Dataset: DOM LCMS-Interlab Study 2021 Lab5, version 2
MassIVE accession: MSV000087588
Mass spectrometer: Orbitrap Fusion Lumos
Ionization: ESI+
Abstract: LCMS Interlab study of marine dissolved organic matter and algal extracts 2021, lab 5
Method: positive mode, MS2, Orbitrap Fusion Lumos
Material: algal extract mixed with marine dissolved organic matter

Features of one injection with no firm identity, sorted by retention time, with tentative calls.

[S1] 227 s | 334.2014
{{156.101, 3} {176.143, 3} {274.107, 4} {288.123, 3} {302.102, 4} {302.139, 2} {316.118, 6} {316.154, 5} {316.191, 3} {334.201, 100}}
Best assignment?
Tentative composition C19H28NO4+. Estimated probability 0.85.
Assigned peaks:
  334.201: C19H28NO4+ (precursor)
  316.191: C19H26NO3+ (H2O lost)
  176.143: C12H18N+
  156.101: C8H14NO2+

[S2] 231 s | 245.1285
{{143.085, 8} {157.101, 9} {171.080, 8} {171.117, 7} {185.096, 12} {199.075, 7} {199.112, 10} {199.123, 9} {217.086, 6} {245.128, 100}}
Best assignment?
Composition C14H17N2O2+; not identified further. A better scan would help confirm this. Estimated probability 0.97.
Assigned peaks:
  245.128: C14H17N2O2+ (precursor)
  199.123: C13H15N2+ (CH2O2 lost)
  199.075: C13H11O2+ (CH6N2 lost)
  185.096: C13H13O+ (CH4N2O lost)
  171.117: C13H15+ (CH2N2O2 lost)
  171.080: C12H11O+ (C2H6N2O lost)
  157.101: C12H13+ (C2H4N2O2 lost)
  143.085: C11H11+

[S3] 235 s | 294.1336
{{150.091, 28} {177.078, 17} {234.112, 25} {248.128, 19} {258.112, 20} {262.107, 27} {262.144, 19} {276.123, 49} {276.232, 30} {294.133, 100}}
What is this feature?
Ion C15H20NO5+, likely [M+H]+ of C15H19NO5; structure open. Estimated probability 0.84.
Assigned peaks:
  294.133: C15H20NO5+ (precursor)
  276.123: C15H18NO4+ (H2O lost)
  262.107: C14H16NO4+ (CH4O lost)
  258.112: C15H16NO3+ (2 H2O lost)
  248.128: C14H18NO3+ (CH2O2 lost)
  234.112: C13H16NO3+ (C2H4O2 lost)
  177.078: C10H11NO2+•
  150.091: C9H12NO+

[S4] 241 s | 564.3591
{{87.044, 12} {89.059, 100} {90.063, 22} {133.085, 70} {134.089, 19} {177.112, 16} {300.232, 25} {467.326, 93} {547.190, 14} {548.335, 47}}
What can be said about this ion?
Tentative composition C24H54NO13+. Class: Organooxygen compounds. Estimated probability 0.87.
Assigned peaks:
  300.232: C20H30NO+
  177.112: C8H17O4+
  133.085: C6H13O3+
  89.059: C4H9O2+
  87.044: C4H7O2+

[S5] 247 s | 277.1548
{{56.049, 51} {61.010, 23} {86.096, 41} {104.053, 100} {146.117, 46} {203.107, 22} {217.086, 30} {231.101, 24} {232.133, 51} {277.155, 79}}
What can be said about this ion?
Composition C15H21N2O3+; not identified further. A better scan would help confirm this. Estimated probability 0.96.
Assigned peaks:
  277.155: C15H21N2O3+ (precursor)
  232.133: C14H18NO2+ (CH3NO lost)
  231.101: C14H15O3+ (CH6N2 lost)
  217.086: C13H13O3+ (C2H8N2 lost)
  203.107: C13H15O2+ (C2H6N2O lost)
  146.117: C7H16NO2+
  86.096: C5H12N+
  56.049: C3H6N+

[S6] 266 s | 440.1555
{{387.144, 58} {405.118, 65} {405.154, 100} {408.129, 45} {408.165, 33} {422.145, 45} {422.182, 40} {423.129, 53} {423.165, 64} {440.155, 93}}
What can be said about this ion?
Tentative composition C20H26NO10+.

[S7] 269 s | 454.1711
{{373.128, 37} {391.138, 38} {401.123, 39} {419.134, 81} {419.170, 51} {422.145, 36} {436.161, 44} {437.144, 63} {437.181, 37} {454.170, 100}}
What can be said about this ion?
Composition C21H28NO10+; not identified further.

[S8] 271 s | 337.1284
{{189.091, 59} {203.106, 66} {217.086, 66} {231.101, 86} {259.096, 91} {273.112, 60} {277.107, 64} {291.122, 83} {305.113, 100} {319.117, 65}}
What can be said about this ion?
Composition C17H21O7+; not identified further. Estimated probability 0.99.
Assigned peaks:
  319.117: C17H19O6+ (H2O lost)
  291.122: C16H19O5+ (CH2O2 lost)
  277.107: C15H17O5+ (C2H4O2 lost)
  273.112: C16H17O4+ (CH2O2 + H2O lost)
  259.096: C15H15O4+ (C2H6O3 lost)
  231.101: C14H15O3+
  217.086: C13H13O3+
  203.106: C13H15O2+
  189.091: C12H13O2+

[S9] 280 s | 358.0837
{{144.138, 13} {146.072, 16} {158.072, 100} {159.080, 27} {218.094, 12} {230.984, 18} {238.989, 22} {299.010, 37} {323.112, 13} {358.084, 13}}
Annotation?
Reads as calcium adduct ion (CaC10H24NO8S+). Estimated probability 0.54.

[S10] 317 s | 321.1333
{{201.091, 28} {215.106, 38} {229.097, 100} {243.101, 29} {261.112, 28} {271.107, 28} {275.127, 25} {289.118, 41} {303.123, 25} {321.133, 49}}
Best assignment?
Ion C17H21O6+, likely [M+H]+ of C17H20O6; structure open. Estimated probability 0.83.
Assigned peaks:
  321.133: C17H21O6+ (precursor)
  303.123: C17H19O5+ (H2O lost)
  275.127: C16H19O4+ (CH2O2 lost)
  261.112: C15H17O4+ (C2H4O2 lost)
  243.101: C15H15O3+ (C2H6O3 lost)
  215.106: C14H15O2+
  201.091: C13H13O2+

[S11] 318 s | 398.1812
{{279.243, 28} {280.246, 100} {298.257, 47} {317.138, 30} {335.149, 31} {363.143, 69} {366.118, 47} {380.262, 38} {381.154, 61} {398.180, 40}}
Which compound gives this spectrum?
Composition C19H28NO8+; not identified further. Estimated probability 0.99.
Assigned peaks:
  398.180: C19H28NO8+ (precursor)
  381.154: C19H25O8+ (NH3 lost)
  363.143: C19H23O7+ (H2O + NH3 lost)
  335.149: C18H23O6+ (CH5NO2 lost)
  317.138: C18H21O5+ (CH7NO3 lost)

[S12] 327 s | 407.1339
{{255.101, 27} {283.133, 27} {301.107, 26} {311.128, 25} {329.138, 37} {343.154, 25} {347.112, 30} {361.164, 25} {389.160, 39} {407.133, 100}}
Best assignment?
Ion C20H23O9+, likely [M+H]+ of C20H22O9; structure open. A better scan would help confirm this. Estimated probability 0.77.
Assigned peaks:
  407.133: C20H23O9+ (precursor)
  347.112: C18H19O7+ (C2H4O2 lost)
  329.138: C19H21O5+ (CH2O4 lost)
  311.128: C19H19O4+ (CH4O5 lost)
  301.107: C17H17O5+
  283.133: C18H19O3+
  255.101: C16H15O3+

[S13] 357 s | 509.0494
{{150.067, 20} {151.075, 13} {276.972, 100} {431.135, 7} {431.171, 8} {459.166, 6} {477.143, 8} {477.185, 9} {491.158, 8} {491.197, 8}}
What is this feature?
By mass alone: 151.075 C9H11O2+.

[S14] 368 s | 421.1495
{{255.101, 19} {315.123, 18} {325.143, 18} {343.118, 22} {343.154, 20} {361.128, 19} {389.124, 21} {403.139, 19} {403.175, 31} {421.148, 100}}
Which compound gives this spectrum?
Composition C21H25O9+; not identified further. Estimated probability 1.00.
Assigned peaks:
  421.148: C21H25O9+ (precursor)
  361.128: C19H21O7+ (C2H4O2 lost)
  343.154: C20H23O5+ (CH2O4 lost)
  343.118: C19H19O6+ (C2H6O3 lost)
  325.143: C20H21O4+ (CH4O5 lost)
  315.123: C18H19O5+
  255.101: C16H15O3+

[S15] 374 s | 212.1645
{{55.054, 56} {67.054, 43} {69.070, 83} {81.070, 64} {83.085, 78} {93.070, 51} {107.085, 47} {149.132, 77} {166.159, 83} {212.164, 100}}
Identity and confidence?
Tentative composition C12H22NO2+. This spectrum alone may not be enough to confirm it. Estimated probability 0.84.
Assigned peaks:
  212.164: C12H22NO2+ (precursor)
  166.159: C11H20N+ (CH2O2 lost)
  149.132: C11H17+ (CH5NO2 lost)
  107.085: C8H11+
  93.070: C7H9+
  83.085: C6H11+
  81.070: C6H9+
  69.070: C5H9+
  67.054: C5H7+
  55.054: C4H7+

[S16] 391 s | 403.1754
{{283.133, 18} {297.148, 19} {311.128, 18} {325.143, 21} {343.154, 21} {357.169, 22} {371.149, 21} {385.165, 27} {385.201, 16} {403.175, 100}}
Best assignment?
Ion C22H27O7+, likely [M+H]+ of C22H26O7; structure open. Estimated probability 0.89.
Assigned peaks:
  403.175: C22H27O7+ (precursor)
  357.169: C21H25O5+ (CH2O2 lost)
  343.154: C20H23O5+ (C2H4O2 lost)
  325.143: C20H21O4+ (C2H6O3 lost)
  311.128: C19H19O4+ (C3H8O3 lost)
  297.148: C19H21O3+
  283.133: C18H19O3+

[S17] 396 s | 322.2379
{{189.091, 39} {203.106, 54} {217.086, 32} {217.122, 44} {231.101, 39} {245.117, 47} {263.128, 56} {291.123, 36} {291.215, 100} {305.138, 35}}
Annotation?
Ion C19H32NO3+, likely [M+NH4]+ of C19H28O3; structure open. Much of the strong signal is not assigned to this ion.

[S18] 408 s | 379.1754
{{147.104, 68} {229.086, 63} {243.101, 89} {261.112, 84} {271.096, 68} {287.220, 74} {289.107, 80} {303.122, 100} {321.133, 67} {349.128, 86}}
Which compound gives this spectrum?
Ion C20H27O7+, likely [M+H]+ of C20H26O7; structure open. Estimated probability 0.85.
Assigned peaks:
  349.128: C18H21O7+ (C2H6 lost)
  321.133: C17H21O6+ (C3H6O lost)
  303.122: C17H19O5+ (C3H8O2 lost)
  289.107: C16H17O5+ (C4H10O2 lost)
  261.112: C15H17O4+
  243.101: C15H15O3+
  229.086: C14H13O3+

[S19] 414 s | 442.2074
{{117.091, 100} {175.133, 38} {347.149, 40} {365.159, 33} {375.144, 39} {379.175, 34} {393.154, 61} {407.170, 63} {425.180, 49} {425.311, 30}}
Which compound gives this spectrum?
Ion C21H32NO9+, likely [M+NH4]+ of C21H28O9; structure open. Estimated probability 0.90.
Assigned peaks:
  425.180: C21H29O9+ (NH3 lost)
  407.170: C21H27O8+ (H2O + NH3 lost)
  393.154: C20H25O8+ (CH7NO lost)
  379.175: C20H27O7+ (CH5NO2 lost)
  375.144: C20H23O7+ (CH9NO2 lost)
  365.159: C19H25O7+ (C2H7NO2 lost)
  347.149: C19H23O6+ (C2H9NO3 lost)
  175.133: C9H19O3+
  117.091: C6H13O2+

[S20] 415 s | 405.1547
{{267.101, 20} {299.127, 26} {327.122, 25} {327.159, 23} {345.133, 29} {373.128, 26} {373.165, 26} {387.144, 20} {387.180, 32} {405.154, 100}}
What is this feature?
Composition C21H25O8+; not identified further. Estimated probability 0.98.
Assigned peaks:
  405.154: C21H25O8+ (precursor)
  387.144: C21H23O7+ (H2O lost)
  373.128: C20H21O7+ (CH4O lost)
  345.133: C19H21O6+ (C2H4O2 lost)
  327.159: C20H23O4+ (CH2O4 lost)
  327.122: C19H19O5+ (C2H6O3 lost)
  299.127: C18H19O4+
  267.101: C17H15O3+

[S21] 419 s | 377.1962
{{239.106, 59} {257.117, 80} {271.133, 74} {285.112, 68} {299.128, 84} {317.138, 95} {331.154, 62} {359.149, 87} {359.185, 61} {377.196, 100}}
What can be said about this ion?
Ion C21H29O6+, likely [M+H]+ of C21H28O6; structure open. Estimated probability 0.86.
Assigned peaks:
  377.196: C21H29O6+ (precursor)
  359.185: C21H27O5+ (H2O lost)
  331.154: C19H23O5+ (C2H6O lost)
  317.138: C18H21O5+ (C3H8O lost)
  299.128: C18H19O4+ (C3H10O2 lost)
  271.133: C17H19O3+
  257.117: C16H17O3+

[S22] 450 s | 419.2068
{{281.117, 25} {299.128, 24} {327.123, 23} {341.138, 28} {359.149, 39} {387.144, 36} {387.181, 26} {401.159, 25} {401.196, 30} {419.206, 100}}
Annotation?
Tentative composition C23H31O7+. Estimated probability 0.82.
Assigned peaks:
  419.206: C23H31O7+ (precursor)
  401.196: C23H29O6+ (H2O lost)
  359.149: C20H23O6+ (C3H8O lost)
  341.138: C20H21O5+ (C3H10O2 lost)
  299.128: C18H19O4+

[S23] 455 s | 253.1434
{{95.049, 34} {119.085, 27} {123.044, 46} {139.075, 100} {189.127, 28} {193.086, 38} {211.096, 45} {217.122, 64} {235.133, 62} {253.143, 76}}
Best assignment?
Composition C14H21O4+; not identified further. A better scan would help confirm this. Estimated probability 0.96.
Assigned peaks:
  253.143: C14H21O4+ (precursor)
  235.133: C14H19O3+ (H2O lost)
  217.122: C14H17O2+ (2 H2O lost)
  211.096: C11H15O4+ (C3H6 lost)
  193.086: C11H13O3+ (C3H8O lost)
  189.127: C13H17O+ (CH2O2 + H2O lost)
  139.075: C8H11O2+
  123.044: C7H7O2+
  119.085: C9H11+
  95.049: C6H7O+

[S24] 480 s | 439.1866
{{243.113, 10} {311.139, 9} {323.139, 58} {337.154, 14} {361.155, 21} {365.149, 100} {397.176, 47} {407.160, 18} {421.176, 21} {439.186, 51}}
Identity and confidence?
Ion C24H27N2O6+, likely [M+H]+ of C24H26N2O6; structure open. Estimated probability 0.88.
Assigned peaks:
  439.186: C24H27N2O6+ (precursor)
  421.176: C24H25N2O5+ (H2O lost)
  407.160: C23H23N2O5+ (CH4O lost)
  397.176: C22H25N2O5+ (C2H2O lost)
  365.149: C21H21N2O4+ (C3H6O2 lost)
  361.155: C22H21N2O3+ (C2H6O3 lost)
  337.154: C20H21N2O3+
  323.139: C19H19N2O3+
  311.139: C18H19N2O3+
  243.113: C14H15N2O2+

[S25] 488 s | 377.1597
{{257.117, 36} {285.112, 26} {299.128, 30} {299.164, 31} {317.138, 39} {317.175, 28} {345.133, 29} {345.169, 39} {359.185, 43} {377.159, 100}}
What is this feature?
Composition C20H25O7+; not identified further. Estimated probability 1.00.
Assigned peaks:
  377.159: C20H25O7+ (precursor)
  345.133: C19H21O6+ (CH4O lost)
  317.138: C18H21O5+ (C2H4O2 lost)
  299.164: C19H23O3+ (CH2O4 lost)
  299.128: C18H19O4+ (C2H6O3 lost)
  285.112: C17H17O4+ (C3H8O3 lost)
  257.117: C16H17O3+

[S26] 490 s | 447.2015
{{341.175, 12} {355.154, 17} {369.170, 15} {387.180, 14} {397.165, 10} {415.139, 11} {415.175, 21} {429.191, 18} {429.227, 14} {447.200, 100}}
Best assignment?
Ion C24H31O8+, likely [M+H]+ of C24H30O8; structure open. A better scan would help confirm this. Estimated probability 0.76.
Assigned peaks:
  447.200: C24H31O8+ (precursor)
  429.191: C24H29O7+ (H2O lost)
  415.175: C23H27O7+ (CH4O lost)
  397.165: C23H25O6+ (CH6O2 lost)
  387.180: C22H27O6+ (C2H4O2 lost)
  369.170: C22H25O5+ (C2H6O3 lost)
  355.154: C21H23O5+ (C3H8O3 lost)
  341.175: C21H25O4+
Possible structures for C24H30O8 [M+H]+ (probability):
  0.16 COC(=O)C1C(O)C2=CC(=O)CCC2(C)C23OC2CC2(C)C(CCC24CC(O)C(=O)O4)C13
  0.84 other

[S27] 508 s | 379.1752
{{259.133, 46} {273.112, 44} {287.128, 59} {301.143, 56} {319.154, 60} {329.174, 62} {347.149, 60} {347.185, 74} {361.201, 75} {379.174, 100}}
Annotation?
Ion C20H27O7+, likely [M+H]+ of C20H26O7; structure open. Estimated probability 0.85.
Assigned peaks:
  379.174: C20H27O7+ (precursor)
  347.149: C19H23O6+ (CH4O lost)
  319.154: C18H23O5+ (C2H4O2 lost)
  301.143: C18H21O4+ (C2H6O3 lost)
  287.128: C17H19O4+ (C3H8O3 lost)
  273.112: C16H17O4+
  259.133: C16H19O3+

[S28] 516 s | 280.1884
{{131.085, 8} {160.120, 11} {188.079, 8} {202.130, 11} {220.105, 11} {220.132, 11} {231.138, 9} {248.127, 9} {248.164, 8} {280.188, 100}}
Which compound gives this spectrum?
Composition C14H27NNaO3+; not identified further. Another ion of the same compound would help confirm this.

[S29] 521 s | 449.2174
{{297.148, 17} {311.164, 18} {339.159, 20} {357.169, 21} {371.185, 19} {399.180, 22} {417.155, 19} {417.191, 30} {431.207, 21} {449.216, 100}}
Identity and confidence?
Tentative composition C24H33O8+. Estimated probability 0.87.
Assigned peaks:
  449.216: C24H33O8+ (precursor)
  431.207: C24H31O7+ (H2O lost)
  417.191: C23H29O7+ (CH4O lost)
  399.180: C23H27O6+ (CH6O2 lost)
  371.185: C22H27O5+ (C2H6O3 lost)
  357.169: C21H25O5+ (C3H8O3 lost)
  339.159: C21H23O4+
  311.164: C20H23O3+
  297.148: C19H21O3+

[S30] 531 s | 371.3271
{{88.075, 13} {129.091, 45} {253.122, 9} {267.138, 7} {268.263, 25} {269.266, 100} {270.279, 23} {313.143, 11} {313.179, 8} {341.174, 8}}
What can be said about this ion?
By mass alone: 129.091 C7H13O2+, 88.075 C4H10NO+.

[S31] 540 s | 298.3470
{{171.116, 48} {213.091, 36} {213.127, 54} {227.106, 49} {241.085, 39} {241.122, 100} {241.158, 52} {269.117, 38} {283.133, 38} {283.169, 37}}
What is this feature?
Tentative composition C20H44N+. Much of the strong signal is not assigned to this ion.

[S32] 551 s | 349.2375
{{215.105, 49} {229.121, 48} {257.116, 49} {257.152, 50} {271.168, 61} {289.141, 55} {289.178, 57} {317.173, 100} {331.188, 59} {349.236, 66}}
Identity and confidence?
Ion C21H33O4+, likely [M+H]+ of C21H32O4; structure open. Estimated probability 0.83.
Assigned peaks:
  349.236: C21H33O4+ (precursor)
  289.178: C18H25O3+ (C3H8O lost)

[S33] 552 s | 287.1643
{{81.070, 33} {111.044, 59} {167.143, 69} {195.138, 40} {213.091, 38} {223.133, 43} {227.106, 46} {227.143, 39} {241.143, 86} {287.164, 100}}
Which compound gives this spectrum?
Composition C18H23O3+; not identified further. Estimated probability 1.00.
Assigned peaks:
  287.164: C18H23O3+ (precursor)
  227.143: C16H19O+ (C2H4O2 lost)
  227.106: C15H15O2+ (C3H8O lost)
  223.133: C13H19O3+ (C5H4 lost)
  213.091: C14H13O2+ (C4H10O lost)
  195.138: C12H19O2+ (C6H4O lost)
  167.143: C11H19O+
  111.044: C6H7O2+
  81.070: C6H9+

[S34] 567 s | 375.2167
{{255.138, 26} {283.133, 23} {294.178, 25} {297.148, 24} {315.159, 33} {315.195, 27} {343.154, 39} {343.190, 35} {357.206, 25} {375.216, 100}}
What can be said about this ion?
Composition C22H31O5+; not identified further. Estimated probability 1.00.
Assigned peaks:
  375.216: C22H31O5+ (precursor)
  357.206: C22H29O4+ (H2O lost)
  343.190: C21H27O4+ (CH4O lost)
  315.195: C20H27O3+ (C2H4O2 lost)
  315.159: C19H23O4+ (C3H8O lost)
  297.148: C19H21O3+ (C3H10O2 lost)
  255.138: C17H19O2+
